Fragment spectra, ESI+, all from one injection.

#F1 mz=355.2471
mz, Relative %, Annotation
71.085, 46, C5H11+
81.070, 42, C6H9+
93.070, 29, C7H9+
95.085, 39, C7H11+
99.080, 72, C6H11O+
101.060, 82, C5H9O2+
109.101, 36, C8H13+
111.044, 88, C6H7O2+
121.101, 30, C9H13+
129.054, 64, C6H9O3+
147.065, 36, C6H11O4+
187.112, 54, C13H15O+
291.196, 37, C18H27O3+
315.195, 100, 
Composition C20H35O5+; not identified further. Eluted at 378 s.

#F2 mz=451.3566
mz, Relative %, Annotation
81.070, 33, C6H9+
89.059, 49, 
95.085, 87, C7H11+
109.101, 52, C8H13+
121.101, 35, C9H13+
147.117, 29, C11H15+
187.148, 66, C14H19+
189.163, 33, C14H21+
201.164, 100, C15H21+
203.179, 56, C15H23+
239.178, 37, C18H23+
241.195, 31, C18H25+
391.335, 82, C29H43+
451.357, 90, C31H47O2+ (precursor)
Likely methyl betulonate, C=C(C)C1CCC2(C(=O)OC)CCC3(C)C(CCC4C5(C)CCC(=O)C(C)(C)C5CCC43C)C12 (C31H48O3, [M+H-H2O]+). Class: Prenol lipids. Eluted at 531 s.
Ranked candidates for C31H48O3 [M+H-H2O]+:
  methyl betulonate, C=C(C)C1CCC2(C(=O)OC)CCC3(C)C(CCC4C5(C)CCC(=O)C(C)(C)C5CCC43C)C12 (0.72)
  none of these (0.28)

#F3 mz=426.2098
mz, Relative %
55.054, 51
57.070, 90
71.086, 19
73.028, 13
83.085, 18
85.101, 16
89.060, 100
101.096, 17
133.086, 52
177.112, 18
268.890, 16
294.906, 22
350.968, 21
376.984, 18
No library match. Formula: undetermined. Fragments with one fitting formula: 133.086 C6H13O3+, 101.096 C6H13O+, 89.060 C4H9O2+, 85.101 C6H13+, 83.085 C6H11+, 73.028 C3H5O2+, 71.086 C5H11+, 57.070 C4H9+, 55.054 C4H7+. Possible markers: 133.086 (polyethylene glycol unit), 89.060 (polyethylene glycol unit). Eluted at 407 s.

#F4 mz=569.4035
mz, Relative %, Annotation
57.070, 5, C4H9+
59.049, 24, C3H7O+
89.060, 6, 
133.065, 14, C9H9O+
134.073, 6, 
135.080, 100, C9H11O+
136.084, 7, 
151.075, 9, C9H11O2+
165.037, 23, C9H9OS+
167.052, 10, C9H11OS+
179.053, 8, C10H11OS+
333.224, 20, C21H33OS+
351.235, 95, C21H35O2S+
352.237, 10, 
Best ion formula, uncertain: C33H61O3S2+. Eluted at 584 s.
Ranked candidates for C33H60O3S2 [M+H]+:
  Cc1cc(CSCCCCCCCCCCCCO)cc(CSCCCCCCCCCCCCO)c1O (in silico) (0.14)
  none of these (0.86)

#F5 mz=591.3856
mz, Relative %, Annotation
59.049, 1, C3H7O+
73.028, 1, C3H5O2+
87.044, 2, C4H7O2+
89.060, 11, C4H9O2+
95.085, 1, C7H11+
105.033, 1, C7H5O+
109.101, 1, C8H13+
130.086, 1, 
133.086, 5, C6H13O3+
163.075, 2, C10H11O2+
164.079, 1, 
177.112, 2, C8H17O4+
551.333, 12, 
591.386, 100, C29H60KO9+ (precursor)
Best ion formula, uncertain: C29H60KO9+. Another ion of the same compound would help confirm this. Eluted at 455 s.

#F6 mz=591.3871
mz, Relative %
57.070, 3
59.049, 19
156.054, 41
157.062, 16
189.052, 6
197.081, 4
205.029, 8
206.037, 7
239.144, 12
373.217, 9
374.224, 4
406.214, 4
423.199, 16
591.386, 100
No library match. Formula: undetermined. Fragments with one fitting formula: 59.049 C3H7O+, 57.070 C4H9+. Eluted at 583 s.

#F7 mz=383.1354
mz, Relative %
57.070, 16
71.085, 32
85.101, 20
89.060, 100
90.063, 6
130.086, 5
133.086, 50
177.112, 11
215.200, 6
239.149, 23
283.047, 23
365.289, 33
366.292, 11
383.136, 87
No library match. Formula: undetermined. Fragments with one fitting formula: 133.086 C6H13O3+, 89.060 C4H9O2+, 85.101 C6H13+, 71.085 C5H11+, 57.070 C4H9+. Possible markers: 133.086 (polyethylene glycol unit), 89.060 (polyethylene glycol unit). Eluted at 365 s.

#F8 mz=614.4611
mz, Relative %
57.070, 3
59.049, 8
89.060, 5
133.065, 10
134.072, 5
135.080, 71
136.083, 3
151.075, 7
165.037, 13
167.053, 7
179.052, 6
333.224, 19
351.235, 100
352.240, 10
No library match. Formula: undetermined. Fragments with one fitting formula: 135.080 C9H11O+, 59.049 C3H7O+. Eluted at 584 s.

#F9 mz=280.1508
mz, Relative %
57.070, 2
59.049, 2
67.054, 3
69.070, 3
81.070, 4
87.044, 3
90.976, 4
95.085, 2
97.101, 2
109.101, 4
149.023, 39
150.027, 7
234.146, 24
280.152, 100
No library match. Formula: undetermined. Precursor loses CH2O2 to 234.146. Fragments with one fitting formula: 109.101 C8H13+, 97.101 C7H13+, 95.085 C7H11+, 87.044 C4H7O2+, 81.070 C6H9+, 69.070 C5H9+, 67.054 C5H7+, 59.049 C3H7O+, 57.070 C4H9+. Eluted at 585 s.

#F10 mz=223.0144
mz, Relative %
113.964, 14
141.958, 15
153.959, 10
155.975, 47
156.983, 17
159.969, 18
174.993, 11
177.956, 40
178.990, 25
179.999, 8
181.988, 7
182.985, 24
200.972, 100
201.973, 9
Likely inorganic or metal-containing ion. Eluted at 507 s.

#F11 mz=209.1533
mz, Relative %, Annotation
55.018, 51, C3H3O+
81.070, 56, C6H9+
93.070, 35, C7H9+
95.085, 62, C7H11+
107.085, 43, C8H11+
117.959, 100, 
135.970, 49, 
149.060, 37, 
158.986, 64, 
169.049, 56, 
173.132, 58, C13H17+
177.054, 79, 
191.070, 34, 
209.153, 85, C13H21O2+ (precursor)
Composition C13H21O2+; not identified further. Eluted at 524 s.

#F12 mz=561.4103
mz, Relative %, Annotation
61.992, 1, 
62.968, 1, 
67.054, 1, C5H7+
95.085, 2, C7H11+
118.021, 1, 
184.115, 1, 
262.253, 16, C18H32N+
280.263, 2, C18H34NO+
323.183, 2, 
561.413, 100, C29H57N2O8+ (precursor)
Likely the lipid HexCer 23:2;O2 (C29H53NO8, [M+NH4]+). Eluted at 596 s.

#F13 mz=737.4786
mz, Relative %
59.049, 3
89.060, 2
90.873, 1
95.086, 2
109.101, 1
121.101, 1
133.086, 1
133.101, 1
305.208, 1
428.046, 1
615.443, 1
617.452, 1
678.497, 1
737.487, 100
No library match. Formula: undetermined. Fragments with one fitting formula: 133.101 C10H13+, 133.086 C6H13O3+, 121.101 C9H13+, 109.101 C8H13+, 95.086 C7H11+, 89.060 C4H9O2+, 59.049 C3H7O+. Possible markers: 133.086 (polyethylene glycol unit), 89.060 (polyethylene glycol unit). Eluted at 471 s.

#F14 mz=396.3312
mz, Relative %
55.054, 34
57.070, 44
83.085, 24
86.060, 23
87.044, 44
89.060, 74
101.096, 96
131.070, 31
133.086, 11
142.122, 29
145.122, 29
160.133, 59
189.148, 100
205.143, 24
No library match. Formula: undetermined. Fragments with one fitting formula: 160.133 C8H18NO2+, 145.122 C8H17O2+, 142.122 C8H16NO+, 133.086 C6H13O3+, 131.070 C6H11O3+, 101.096 C6H13O+, 89.060 C4H9O2+, 87.044 C4H7O2+, 86.060 C4H8NO+, 83.085 C6H11+, 57.070 C4H9+, 55.054 C4H7+. Possible markers: 89.060 (polyethylene glycol unit). Eluted at 443 s.

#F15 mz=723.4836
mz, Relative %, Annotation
57.070, 3, C4H9+
71.085, 4, C5H11+
73.065, 1, C4H9O+
85.101, 2, C6H13+
87.044, 4, C4H7O2+
89.060, 15, C4H9O2+
121.065, 2, C8H9O+
133.086, 8, C6H13O3+
177.112, 2, C8H17O4+
247.205, 1, C17H27O+
291.231, 1, C19H31O2+
627.465, 1, C32H67O11+
644.493, 2, 
723.485, 100, C35H72NaO13+ (precursor)
Best ion formula, uncertain: C35H72NaO13+. Another ion of the same compound would help confirm this. Eluted at 413 s.

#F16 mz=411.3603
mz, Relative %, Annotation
57.070, 1, C4H9+
69.070, 4, C5H9+
71.085, 1, C5H11+
81.070, 21, C6H9+
83.086, 1, C6H11+
95.085, 4, C7H11+
107.049, 4, C7H7O+
107.085, 2, C8H11+
109.101, 2, C8H13+
119.085, 2, C9H11+
135.117, 1, C10H15+
157.101, 1, C12H13+
177.163, 1, C13H21+
411.361, 100, C29H47O+ (precursor)
Likely formula C29H46O ([M+H]+, ion C29H47O+). Eluted at 637 s.
Ranked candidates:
  Stigmasta-3,5-dien-7-one, CCC(CCC(C)C1CCC2C3C(=O)C=C4C=CCCC4(C)C3CCC12C)C(C)C as [M+H]+ (0.32)
  CCC(CCC(C)C1CCC2C3C(=O)C=C4CC(O)CCC4(C)C3CCC12C)C(C)C as [M+H-H2O]+ (0.06)
  Stigmasta-4,6-dien-3-one, CCC(CCC(C)C1CCC2C3C=CC4=CC(=O)CCC4(C)C3CCC12C)C(C)C as [M+H]+ (0.04)
  none of these (0.58)

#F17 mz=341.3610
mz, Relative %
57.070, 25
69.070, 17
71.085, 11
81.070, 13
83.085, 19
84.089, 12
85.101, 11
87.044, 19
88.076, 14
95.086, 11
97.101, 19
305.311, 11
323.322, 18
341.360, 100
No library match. Formula: undetermined. Fragments with one fitting formula: 97.101 C7H13+, 95.086 C7H11+, 88.076 C4H10NO+, 87.044 C4H7O2+, 85.101 C6H13+, 83.085 C6H11+, 81.070 C6H9+, 71.085 C5H11+, 69.070 C5H9+, 57.070 C4H9+. Eluted at 599 s.

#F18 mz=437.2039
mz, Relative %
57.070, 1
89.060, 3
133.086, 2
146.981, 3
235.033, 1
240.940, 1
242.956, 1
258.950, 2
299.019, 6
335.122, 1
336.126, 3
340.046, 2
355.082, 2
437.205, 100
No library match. Formula: undetermined. Fragments with one fitting formula: 133.086 C6H13O3+, 89.060 C4H9O2+, 57.070 C4H9+. Possible markers: 133.086 (polyethylene glycol unit), 89.060 (polyethylene glycol unit). Eluted at 405 s.

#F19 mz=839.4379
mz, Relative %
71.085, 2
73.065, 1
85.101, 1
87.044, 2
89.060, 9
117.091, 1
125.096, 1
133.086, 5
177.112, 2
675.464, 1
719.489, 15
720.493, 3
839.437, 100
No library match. Formula: undetermined. Fragments with one fitting formula: 133.086 C6H13O3+, 117.091 C6H13O2+, 89.060 C4H9O2+, 87.044 C4H7O2+, 85.101 C6H13+, 73.065 C4H9O+, 71.085 C5H11+. Possible markers: 133.086 (polyethylene glycol unit), 89.060 (polyethylene glycol unit). Eluted at 413 s.

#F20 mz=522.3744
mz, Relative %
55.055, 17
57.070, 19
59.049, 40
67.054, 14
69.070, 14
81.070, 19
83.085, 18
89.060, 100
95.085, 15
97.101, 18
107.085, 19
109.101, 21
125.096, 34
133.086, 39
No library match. Formula candidates: C25H52N3O8+ 0.11. Fragments with one fitting formula: 133.086 C6H13O3+, 125.096 C8H13O+, 109.101 C8H13+, 107.085 C8H11+, 97.101 C7H13+, 95.085 C7H11+, 89.060 C4H9O2+, 83.085 C6H11+, 81.070 C6H9+, 69.070 C5H9+, 67.054 C5H7+, 59.049 C3H7O+, 57.070 C4H9+, 55.055 C4H7+. Possible markers: 133.086 (polyethylene glycol unit), 89.060 (polyethylene glycol unit). Eluted at 361 s.

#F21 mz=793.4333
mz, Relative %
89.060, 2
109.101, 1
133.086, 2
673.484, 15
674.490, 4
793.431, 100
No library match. Formula: undetermined. Fragments with one fitting formula: 133.086 C6H13O3+, 89.060 C4H9O2+. Eluted at 495 s.

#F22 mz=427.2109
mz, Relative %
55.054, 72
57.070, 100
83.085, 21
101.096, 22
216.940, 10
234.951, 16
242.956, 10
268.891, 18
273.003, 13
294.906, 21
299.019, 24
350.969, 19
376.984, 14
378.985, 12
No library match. Formula candidates: C25H31O6+ 0.22. Fragments with one fitting formula: 101.096 C6H13O+, 83.085 C6H11+, 57.070 C4H9+, 55.054 C4H7+. Eluted at 406 s.

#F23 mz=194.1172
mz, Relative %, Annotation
58.065, 12, C3H8N+
89.060, 17, 
95.085, 4, C7H11+
107.085, 4, C8H11+
112.967, 6, 
125.059, 4, C7H9O2+
130.977, 4, 
133.085, 5, 
135.044, 38, C8H7O2+
135.116, 4, C10H15+
149.060, 4, C9H9O2+
153.054, 10, 
175.148, 5, 
194.117, 100, C11H16NO2+ (precursor)
Likely formula C11H15NO2 ([M+H]+, ion C11H16NO2+). Eluted at 526 s.
Ranked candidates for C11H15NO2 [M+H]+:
  4-[2-(methylamino)propyl]benzoic acid, CNC(C)Cc1ccc(C(=O)O)cc1 (0.14)
  none of these (0.86)

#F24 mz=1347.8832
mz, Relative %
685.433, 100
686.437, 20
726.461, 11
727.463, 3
Composition C84H126NaO8P2+; not identified further. Another ion of the same compound would help confirm this. Some main peaks are unassigned, so the spectrum may be mixed. Eluted at 675 s.

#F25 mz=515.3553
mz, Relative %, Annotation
57.070, 1, C4H9+
89.060, 2, C4H9O2+
101.060, 2, C5H9O2+
133.086, 1, 
231.082, 1, 
261.130, 4, C10H22NaO6+
275.110, 1, 
319.136, 22, C12H24NaO8+
320.138, 1, 
457.351, 4, 
458.349, 1, 
515.353, 100, C26H52NaO8+ (precursor)
Best ion formula, uncertain: C26H52NaO8+. Eluted at 476 s.

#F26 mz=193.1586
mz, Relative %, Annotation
58.065, 21, 
81.070, 20, C6H9+
93.070, 20, C7H9+
95.085, 33, C7H11+
105.070, 32, C8H9+
109.101, 19, C8H13+
119.085, 20, C9H11+
133.065, 47, 
133.101, 26, C10H13+
135.044, 53, 
147.117, 17, C11H15+
161.059, 89, 
175.148, 74, C13H19+
193.159, 100, C13H21O+ (precursor)
Composition C13H21O+; not identified further. Eluted at 501 s.

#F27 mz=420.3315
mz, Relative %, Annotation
57.070, 12, C4H9+
146.981, 6, 
171.138, 100, C10H19O2+
172.141, 6, 
221.055, 2, 
321.143, 7, 
Tentatively Triethylene glycol bis(2-ethylhexanoate), CCCCC(CC)C(=O)OCCOCCOCCOC(=O)C(CC)CCCC or a related isomer (C22H42O6, [M+NH4]+). Eluted at 489 s.
Ranked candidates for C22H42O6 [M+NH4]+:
  Triethylene glycol bis(2-ethylhexanoate), CCCCC(CC)C(=O)OCCOCCOCCOC(=O)C(CC)CCCC (0.35)
  2-[2-(2-octanoyloxyethoxy)ethoxy]ethyl octanoate, CCCCCCCC(=O)OCCOCCOCCOC(=O)CCCCCCC (0.04)
  CCCC(CCC)C(=O)OCCOCCOCCOC(=O)C(CCC)CCC (in silico) (0.03)
  none of these (0.58)

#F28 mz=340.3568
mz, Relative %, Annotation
57.070, 3, 
71.085, 13, C5H11+
81.070, 3, C6H9+
83.085, 1, 
95.085, 5, C7H11+
99.080, 17, C6H11O+
109.101, 2, 
155.143, 69, C10H19O+
156.146, 4, 
186.221, 6, C12H28N+
340.357, 100, C22H46NO+ (precursor)
Best ion formula, uncertain: C22H46NO+. Eluted at 380 s.
Ranked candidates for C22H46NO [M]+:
  CCCCCCCCCC[N+](C)(C)CCCCC(=O)CCCCC (in silico) (0.15)
  none of these (0.85)

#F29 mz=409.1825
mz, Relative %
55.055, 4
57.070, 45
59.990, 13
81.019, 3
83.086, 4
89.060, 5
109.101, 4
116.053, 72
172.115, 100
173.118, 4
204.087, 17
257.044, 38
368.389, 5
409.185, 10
Best ion formula, uncertain: C19H30NaO8+. Another ion of the same compound would help confirm this. Some main peaks are unassigned, so the spectrum may be mixed. Eluted at 535 s.

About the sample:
Source given for the study: built environment
Mass spectrometer: Q Exactive
Preparation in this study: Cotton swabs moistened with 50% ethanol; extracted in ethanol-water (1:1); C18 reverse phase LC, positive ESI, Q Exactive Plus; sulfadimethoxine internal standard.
Setting: research building
Extract: 50% ethanol
Material: linoleum surface swab
Surface location: floor_lab
Method: C18 positive ESI Q Exactive Plus
Data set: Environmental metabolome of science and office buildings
Keywords: built environment
